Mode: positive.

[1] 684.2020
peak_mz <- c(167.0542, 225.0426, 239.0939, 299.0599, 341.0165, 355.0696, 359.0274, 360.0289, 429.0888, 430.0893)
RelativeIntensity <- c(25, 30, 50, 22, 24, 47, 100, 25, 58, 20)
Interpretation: Reads as siloxane background ion. Confidence 0.95. RT 10.7 min.

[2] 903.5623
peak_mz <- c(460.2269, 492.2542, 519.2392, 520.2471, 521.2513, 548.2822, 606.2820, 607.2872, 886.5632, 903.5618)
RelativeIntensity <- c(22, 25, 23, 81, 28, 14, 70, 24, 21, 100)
ann <- c("C32H30NO2+", "C33H34NO3+", NA, "C34H34NO4+", NA, "C36H38NO4+", "C38H40NO6+", NA, "C55H74N4O6+•", "C55H75N4O7+ (precursor)")
Interpretation: Tentative composition C55H75N4O7+. The call may need more than this one scan. Confidence 0.71. RT 10.7 min.

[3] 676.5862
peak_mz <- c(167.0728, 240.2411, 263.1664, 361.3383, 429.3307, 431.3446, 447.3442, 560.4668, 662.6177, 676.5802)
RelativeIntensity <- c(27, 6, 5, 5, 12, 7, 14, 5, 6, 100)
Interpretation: Tentative composition C40H79NNaO5+. Another ion of the same compound would help confirm this. RT 10.8 min.

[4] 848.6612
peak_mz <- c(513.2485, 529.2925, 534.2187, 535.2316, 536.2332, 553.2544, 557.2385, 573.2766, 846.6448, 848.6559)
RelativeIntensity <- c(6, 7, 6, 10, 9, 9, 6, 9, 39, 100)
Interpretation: Tentative composition C48H91NNaO9+. Another ion of the same compound would help confirm this. RT 10.9 min.

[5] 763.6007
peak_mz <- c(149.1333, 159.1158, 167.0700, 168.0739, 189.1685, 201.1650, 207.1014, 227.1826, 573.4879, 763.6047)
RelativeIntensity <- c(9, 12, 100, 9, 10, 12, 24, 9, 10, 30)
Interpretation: Low-mass fragments fit 159.1158 C12H15+, 149.1333 C11H17+. RT 10.9 min.

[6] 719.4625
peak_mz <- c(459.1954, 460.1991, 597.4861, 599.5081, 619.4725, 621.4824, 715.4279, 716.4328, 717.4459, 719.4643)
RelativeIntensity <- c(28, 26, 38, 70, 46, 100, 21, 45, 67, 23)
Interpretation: Probably PA 36:4, C39H69O8P, as [M+Na]+. RT 11.1 min.

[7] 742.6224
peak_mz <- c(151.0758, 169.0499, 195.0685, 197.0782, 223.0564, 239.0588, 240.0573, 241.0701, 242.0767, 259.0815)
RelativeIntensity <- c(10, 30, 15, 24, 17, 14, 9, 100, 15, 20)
ann <- c("C9H11O2+", "C8H9O4+", "C13H9NO+•", NA, NA, NA, NA, "C11H13O6+", "C11H14O6+•", "C11H15O7+")
Interpretation: Tentative composition C43H84NO8+. Confidence 0.64. RT 11.1 min.

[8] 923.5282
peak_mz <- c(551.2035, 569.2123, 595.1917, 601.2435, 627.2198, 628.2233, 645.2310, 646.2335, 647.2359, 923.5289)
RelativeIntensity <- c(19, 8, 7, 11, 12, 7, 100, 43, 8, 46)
ann <- c(NA, NA, "C34H28N4NaO5+", NA, "C35H32N4NaO6+", NA, NA, NA, NA, "C55H72N4NaO7+ (precursor)")
Interpretation: Ion C55H72N4NaO7+, likely [M+Na]+ of C55H72N4O7; structure open. Class: Tetrapyrroles and derivatives. Another ion of the same compound would help confirm this. Confidence 0.77. RT 11.1 min.

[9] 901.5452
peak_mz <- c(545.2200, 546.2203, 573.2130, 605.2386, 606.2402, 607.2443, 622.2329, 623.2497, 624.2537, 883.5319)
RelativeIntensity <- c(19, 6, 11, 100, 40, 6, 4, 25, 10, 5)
ann <- c("C33H29N4O4+", "C30H32N3O7+", "C34H29N4O5+", "C35H33N4O6+", NA, NA, NA, "C35H35N4O7+", NA, "C55H71N4O6+")
Interpretation: Tentatively C=Cc1c(C)c2cc3nc(c4c5[nH]c(cc6nc(cc1[nH]2)C(C=O)=C6CC)c(C)c5C(=O)C4(O)C(=O)OC)C(CCC(=O)OCC=C(C)CCCC(C)CCCC(C)CCCC(C)C)C3C or a related isomer (C55H72N4O7, [M+H]+). Class: Tetrapyrroles and derivatives. Confidence 0.52. RT 11.1 min.
Ranked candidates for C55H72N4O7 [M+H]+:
C=Cc1c(C)c2cc3nc(c4c5[nH]c(cc6nc(cc1[nH]2)C(C=O)=C6CC)c(C)c5C(=O)C4(O)C(=O)OC)C(CCC(=O)OCC=C(C)CCCC(C)CCCC(C)CCCC(C)C)C3C: 0.52
other: 0.48

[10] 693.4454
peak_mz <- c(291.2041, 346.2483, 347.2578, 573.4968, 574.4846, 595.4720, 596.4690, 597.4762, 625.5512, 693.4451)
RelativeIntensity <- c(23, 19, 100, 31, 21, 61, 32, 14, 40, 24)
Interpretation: Tentatively the lipid PA 34:3 (C37H67O8P, [M+Na]+). RT 11.2 min.

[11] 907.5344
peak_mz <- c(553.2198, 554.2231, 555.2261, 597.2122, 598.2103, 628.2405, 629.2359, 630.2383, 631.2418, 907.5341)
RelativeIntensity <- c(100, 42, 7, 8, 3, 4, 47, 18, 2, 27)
ann <- c(NA, NA, NA, "C34H30N4NaO5+", NA, NA, NA, NA, NA, "C55H72N4NaO6+ (precursor)")
Interpretation: Tentative composition C55H72N4NaO6+. Confidence 0.51. RT 11.3 min.
Ranked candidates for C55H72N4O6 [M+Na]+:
Pheophytin-b, C=Cc1c(C)c2cc3nc(c4c5[nH]c(cc6nc(cc1[nH]2)C(C=O)=C6CC)c(C)c5C(=O)C4C(=O)OC)C(CCC(=O)OCC=C(C)CCCC(C)CCCC(C)CCCC(C)C)C3C: 0.13
other: 0.87

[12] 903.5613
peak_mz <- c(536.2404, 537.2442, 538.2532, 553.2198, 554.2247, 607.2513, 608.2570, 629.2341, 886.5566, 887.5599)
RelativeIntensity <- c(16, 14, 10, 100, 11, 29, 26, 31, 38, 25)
ann <- c(NA, "C29H35N3O7+•", "C29H36N3O7+", "C34H33O7+", NA, "C35H35N4O6+", NA, NA, "C55H74N4O6+•", NA)
Interpretation: Tentative composition C55H75N4O7+. Another ion of the same compound would help confirm this. Confidence 0.55. RT 11.4 min.

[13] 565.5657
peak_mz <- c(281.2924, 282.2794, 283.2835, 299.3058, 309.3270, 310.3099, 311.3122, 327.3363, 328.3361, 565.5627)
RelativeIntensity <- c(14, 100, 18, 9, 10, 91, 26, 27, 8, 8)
ann <- c(NA, "C18H36NO+", NA, "C18H39N2O+", "C20H41N2+", "C20H40NO+", NA, "C20H43N2O+", NA, "C36H73N2O2+ (precursor)")
Interpretation: [M+H]+ of C36H72N2O2; probably N-[2-(hexadecanoylamino)ethyl]octadecanamide, CCCCCCCCCCCCCCCCCC(=O)NCCNC(=O)CCCCCCCCCCCCCCC or a near isomer. Confidence 0.72. RT 11.5 min.
Ranked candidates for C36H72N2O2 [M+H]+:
N-[2-(hexadecanoylamino)ethyl]octadecanamide, CCCCCCCCCCCCCCCCCC(=O)NCCNC(=O)CCCCCCCCCCCCCCC: 0.72
other: 0.28

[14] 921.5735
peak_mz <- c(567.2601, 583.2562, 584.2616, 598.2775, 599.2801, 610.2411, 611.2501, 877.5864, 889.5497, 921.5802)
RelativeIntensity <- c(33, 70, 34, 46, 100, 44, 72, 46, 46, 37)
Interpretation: Mass differences fit CH4O to 889.5497, CO2 to 877.5864. RT 11.5 min.

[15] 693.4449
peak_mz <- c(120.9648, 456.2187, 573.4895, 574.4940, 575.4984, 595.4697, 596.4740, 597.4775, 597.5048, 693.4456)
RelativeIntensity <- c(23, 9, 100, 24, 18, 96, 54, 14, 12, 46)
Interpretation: Tentative composition C37H67NaO8P+. A better scan would help confirm this. RT 11.6 min.

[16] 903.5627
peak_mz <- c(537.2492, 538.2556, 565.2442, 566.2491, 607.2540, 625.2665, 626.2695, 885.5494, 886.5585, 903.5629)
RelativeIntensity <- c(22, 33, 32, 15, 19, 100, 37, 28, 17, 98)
ann <- c("C32H33N4O4+", NA, "C33H33N4O5+", NA, "C35H35N4O6+", "C35H37N4O7+", NA, "C55H73N4O6+", "C55H74N4O6+•", "C55H75N4O7+ (precursor)")
Interpretation: Tentative composition C55H75N4O7+. The call may need more than this one scan. Confidence 0.68. RT 12.1 min.
Ranked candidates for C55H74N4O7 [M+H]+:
C=Cc1c(C)c2cc3nc(c4c5nc(cc6[nH]c(cc1[nH]2)c(C)c6CC)C(C)=C5C(=O)OC4(O)C(=O)OC)C(CCC(=O)OCC=C(C)CCCC(C)CCCC(C)CCCC(C)C)C3C: 0.11
other: 0.89

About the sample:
Organism: Acer (maple)
Mass spectrometer: maXis
Study design: Deconstruction of a lab-maintained Atta texana fungus garden into maple leaves, garden layers (top to bottom) and trash sections to map molecular changes as plant substrate is predigested. Extracts were profiled by LC-MS/MS.
Material: maple leaves
Method: maXis Q-TOF, C18, positive ESI
Extract: DCM:MeOH 2:1
Study: 3DAtta texana fungus garden
Tags: Atta texana, Fungus-growing Atta texana
